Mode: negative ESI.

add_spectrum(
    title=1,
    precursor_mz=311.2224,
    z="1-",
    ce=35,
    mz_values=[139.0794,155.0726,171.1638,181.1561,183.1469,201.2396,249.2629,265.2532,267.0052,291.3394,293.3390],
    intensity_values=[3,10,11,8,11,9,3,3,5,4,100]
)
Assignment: Best ion formula, uncertain: C18H31O4-. Some main peaks are unassigned, so the spectrum may be mixed. Retention 4639 s.

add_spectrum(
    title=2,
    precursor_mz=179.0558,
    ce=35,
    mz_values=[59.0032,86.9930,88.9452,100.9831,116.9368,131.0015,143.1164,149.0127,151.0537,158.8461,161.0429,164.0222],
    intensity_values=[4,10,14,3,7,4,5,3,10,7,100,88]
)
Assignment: Ion C6H11O6-, likely [M-H]- of C6H12O6; structure open. Some main peaks are unassigned, so the spectrum may be mixed. Retention 4644 s.

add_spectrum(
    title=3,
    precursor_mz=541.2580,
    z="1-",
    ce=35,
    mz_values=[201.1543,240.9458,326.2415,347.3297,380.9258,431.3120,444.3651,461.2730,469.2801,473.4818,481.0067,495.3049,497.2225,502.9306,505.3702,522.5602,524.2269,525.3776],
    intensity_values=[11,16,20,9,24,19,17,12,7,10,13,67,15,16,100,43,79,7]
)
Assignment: Best ion formula, uncertain: C28H42ClO8-. This ion alone may not settle the call. Some main peaks are unassigned, so the spectrum may be mixed. Retention 4652 s.

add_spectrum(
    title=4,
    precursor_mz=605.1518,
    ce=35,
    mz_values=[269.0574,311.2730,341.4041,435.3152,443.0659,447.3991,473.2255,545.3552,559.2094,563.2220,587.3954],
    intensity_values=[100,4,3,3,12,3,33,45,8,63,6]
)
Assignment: Composition C28H29O15-; not identified further. This scan alone may not settle the call. Some main peaks are unassigned, so the spectrum may be mixed. Retention 4653 s.

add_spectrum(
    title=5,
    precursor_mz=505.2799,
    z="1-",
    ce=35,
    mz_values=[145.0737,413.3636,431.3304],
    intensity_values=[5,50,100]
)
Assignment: Best ion formula, uncertain: C28H41O8-. This scan alone may not settle the call. Some main peaks are unassigned, so the spectrum may be mixed. Retention 4662 s.

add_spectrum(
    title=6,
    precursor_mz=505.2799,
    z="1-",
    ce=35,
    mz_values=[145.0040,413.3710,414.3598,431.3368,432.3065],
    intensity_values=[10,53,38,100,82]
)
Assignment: Best ion formula, uncertain: C28H41O8-. This scan alone may not settle the call. Some main peaks are unassigned, so the spectrum may be mixed. Retention 4665 s.

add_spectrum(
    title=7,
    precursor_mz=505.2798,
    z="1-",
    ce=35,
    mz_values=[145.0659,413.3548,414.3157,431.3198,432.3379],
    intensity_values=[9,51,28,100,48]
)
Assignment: Best ion formula, uncertain: C28H41O8-. This scan alone may not settle the call. Some main peaks are unassigned, so the spectrum may be mixed. Retention 4667 s.

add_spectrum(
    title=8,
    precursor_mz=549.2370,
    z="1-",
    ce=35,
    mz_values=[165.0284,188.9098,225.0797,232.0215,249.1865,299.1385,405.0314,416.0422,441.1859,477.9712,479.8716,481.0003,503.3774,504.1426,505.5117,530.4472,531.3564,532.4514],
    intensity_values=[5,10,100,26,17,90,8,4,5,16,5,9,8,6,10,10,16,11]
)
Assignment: Candidate ion formulas, none certain: C32H32F3N2O3- (score 0.99, explains 45%). If right, neutral C32H33F3N2O3, [M-H]-. If C32H32F3N2O3-: assigned ions: 441.1859 C29H26FO3-, 299.1385 C15H18F3N2O-, 165.0284 C5H4F3N2O-. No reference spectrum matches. Retention 4671 s.

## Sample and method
Listed for the study as a whole: Petroselinum crispum, blank sample
Mass spectrometer: LTQ-FT (Thermo Fisher Scientific)
Sample metadata: organism: Petroselinum crispum; tissue: shoot; cultivar: Paramount
Data set: LC-MS analysis of parsley
